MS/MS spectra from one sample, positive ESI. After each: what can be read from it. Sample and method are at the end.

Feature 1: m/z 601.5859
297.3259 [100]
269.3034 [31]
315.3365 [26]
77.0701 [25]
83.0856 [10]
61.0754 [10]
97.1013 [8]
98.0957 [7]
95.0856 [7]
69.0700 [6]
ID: Fragments with one fitting formula: 97.1013 C7H13+, 95.0856 C7H11+, 83.0856 C6H11+, 69.0700 C5H9+.

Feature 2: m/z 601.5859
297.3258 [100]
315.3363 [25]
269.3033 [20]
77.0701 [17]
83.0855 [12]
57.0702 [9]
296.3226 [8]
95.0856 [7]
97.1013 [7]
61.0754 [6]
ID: Fragments with one fitting formula: 97.1013 C7H13+, 95.0856 C7H11+, 83.0855 C6H11+, 57.0702 C4H9+. Ranked ion formulas (unconfirmed): C36H77N2O4+ (61% of fragment height).

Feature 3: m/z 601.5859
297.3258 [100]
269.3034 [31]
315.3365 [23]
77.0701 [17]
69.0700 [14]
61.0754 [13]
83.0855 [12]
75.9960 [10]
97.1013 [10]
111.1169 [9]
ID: Fragments with one fitting formula: 111.1169 C8H15+, 97.1013 C7H13+, 83.0855 C6H11+, 69.0700 C5H9+.

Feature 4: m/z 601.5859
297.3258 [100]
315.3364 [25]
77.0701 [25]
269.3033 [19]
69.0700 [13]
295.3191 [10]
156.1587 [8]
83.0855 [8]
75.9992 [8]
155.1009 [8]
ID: Fragments with one fitting formula: 83.0855 C6H11+, 69.0700 C5H9+. Ranked ion formulas (unconfirmed): C36H77N2O4+ (40% of fragment height).

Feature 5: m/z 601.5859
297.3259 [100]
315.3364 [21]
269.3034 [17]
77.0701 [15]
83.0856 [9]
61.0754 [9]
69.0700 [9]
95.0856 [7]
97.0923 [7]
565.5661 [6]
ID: Ranked ion formulas (unconfirmed): C36H77N2O4+ (63% of fragment height). The first would be C36H76N2O4 as [M+H]+. Under C36H77N2O4+: fragment formulas: 565.5661 C36H73N2O2+, 315.3364 C19H43N2O+, 297.3259 C19H41N2+, 95.0856 C7H11+, 83.0856 C6H11+, 77.0701 C2H9N2O+, 69.0700 C5H9+, 61.0754 C2H9N2+.

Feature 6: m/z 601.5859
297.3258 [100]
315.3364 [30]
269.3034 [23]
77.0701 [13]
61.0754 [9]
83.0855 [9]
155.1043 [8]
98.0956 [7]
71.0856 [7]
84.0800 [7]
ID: Ranked ion formulas (unconfirmed): C36H77N2O4+ (52% of fragment height). The first would be C36H76N2O4 as [M+H]+. Under C36H77N2O4+: fragment formulas: 315.3364 C19H43N2O+, 297.3258 C19H41N2+, 98.0956 C6H12N+, 84.0800 C5H10N+, 83.0855 C6H11+, 77.0701 C2H9N2O+, 71.0856 C5H11+, 61.0754 C2H9N2+.

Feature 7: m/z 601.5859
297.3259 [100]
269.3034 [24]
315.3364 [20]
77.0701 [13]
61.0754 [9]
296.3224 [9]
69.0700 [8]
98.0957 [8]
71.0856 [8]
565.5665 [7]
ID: Fragments with one fitting formula: 71.0856 C5H11+, 69.0700 C5H9+. Ranked ion formulas (unconfirmed): C36H77N2O4+ (54% of fragment height).

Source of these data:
Organism: Bacteroides thetaiotaomicron
Preparation in this study: Bacterial cultures grown anaerobically in minimal medium with alkyne palmitic acid or 13C-labelled precursors; lipids analysed by LC-MS/MS on Q Exactive HF (ddMS2) and TSQ Quantis (PRM), positive mode.
Strain: VPI-5482
Method: positive mode, targeted PRM
Genotype: wild type
Study: Labeled B. thetaiotaomicron sphingolipids and host systems
Tags: Metabolomics, Microbiome
